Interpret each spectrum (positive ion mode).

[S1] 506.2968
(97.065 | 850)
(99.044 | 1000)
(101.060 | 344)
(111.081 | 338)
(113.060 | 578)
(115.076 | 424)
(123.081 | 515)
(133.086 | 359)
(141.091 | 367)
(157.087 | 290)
Formula candidates: C24H44NO10+, score 0.83; C25H48NO5S2+, score 0.09. Top candidate: [M+NH4]+ of C24H40O10. Assuming C24H44NO10+: fragments: 157.087 C8H13O3+, 141.091 C8H13O2+, 133.086 C6H13O3+, 123.081 C8H11O+, 115.076 C6H11O2+, 113.060 C6H9O2+, 111.081 C7H11O+, 101.060 C5H9O2+, 99.044 C5H7O2+, 97.065 C6H9O+. Retention time: 3.5 min.

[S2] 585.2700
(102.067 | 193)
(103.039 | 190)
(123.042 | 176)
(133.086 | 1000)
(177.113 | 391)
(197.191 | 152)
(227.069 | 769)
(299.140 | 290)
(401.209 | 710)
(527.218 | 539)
Fragments with one fitting formula: 133.086 C6H13O3+, 103.039 C4H7O3+. Often a marker: 133.086 (polyethylene glycol unit); isomers are possible. Retention time: 4.4 min.

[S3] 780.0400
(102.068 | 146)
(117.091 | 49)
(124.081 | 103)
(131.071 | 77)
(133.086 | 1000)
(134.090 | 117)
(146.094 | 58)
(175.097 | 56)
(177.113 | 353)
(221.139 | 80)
Fragments with one fitting formula: 133.086 C6H13O3+, 131.071 C6H11O3+. Often a marker: 133.086 (polyethylene glycol unit); isomers are possible. Retention time: 6.3 min.

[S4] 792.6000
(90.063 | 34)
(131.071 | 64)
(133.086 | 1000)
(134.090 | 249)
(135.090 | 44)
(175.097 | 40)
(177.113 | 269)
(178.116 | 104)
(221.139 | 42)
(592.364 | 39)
Fragments with one fitting formula: 133.086 C6H13O3+, 131.071 C6H11O3+. Often a marker: 133.086 (polyethylene glycol unit); isomers are possible. Retention time: 7.2 min.

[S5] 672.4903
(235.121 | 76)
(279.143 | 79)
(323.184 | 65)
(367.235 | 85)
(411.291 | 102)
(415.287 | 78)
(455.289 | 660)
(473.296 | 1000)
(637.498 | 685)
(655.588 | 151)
Ion formula C33H70NO12+; adduct and structure open. This scan alone may not settle the call. Retention time: 7.3 min.

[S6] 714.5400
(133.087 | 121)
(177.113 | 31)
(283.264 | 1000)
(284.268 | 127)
[M+NH4]+ of C36H72O12; probably CCCCCCCCCCCCCCCC(=O)OCCOCCOCCOCCOCCOCCOCCOCCOCCOCCO or a near isomer. Retention time: 8.7 min.
Chance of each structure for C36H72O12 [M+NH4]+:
- CCCCCCCCCCCCCCCC(=O)OCCOCCOCCOCCOCCOCCOCCOCCOCCOCCO (0.74)
- not listed (0.26)
Peak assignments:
- 283.264: C18H35O2+
- 133.087: C6H13O3+

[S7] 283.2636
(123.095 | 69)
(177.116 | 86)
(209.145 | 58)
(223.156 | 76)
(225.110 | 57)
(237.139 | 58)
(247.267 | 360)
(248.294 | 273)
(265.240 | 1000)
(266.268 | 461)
Best ion formula, uncertain: C18H35O2+. Retention time: 9.6 min.

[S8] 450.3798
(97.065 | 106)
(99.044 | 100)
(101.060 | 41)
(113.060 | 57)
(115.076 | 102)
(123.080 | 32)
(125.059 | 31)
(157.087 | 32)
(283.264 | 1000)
Ion C24H52NO6+, likely [M+NH4]+ of C24H48O6; structure open. Some main peaks are unassigned, so the spectrum may be mixed. Retention time: 9.8 min.

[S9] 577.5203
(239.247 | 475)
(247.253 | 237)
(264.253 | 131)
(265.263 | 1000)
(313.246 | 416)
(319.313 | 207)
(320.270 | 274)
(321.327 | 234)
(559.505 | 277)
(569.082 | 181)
Best ion formula, uncertain: C37H69O4+. Retention time: 26.7 min.

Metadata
Sample origin: Homo sapiens
Instrument: LTQ Velos ETD
Method: LC-MS/MS lipidomics, positive mode
Material: blood plasma
Title: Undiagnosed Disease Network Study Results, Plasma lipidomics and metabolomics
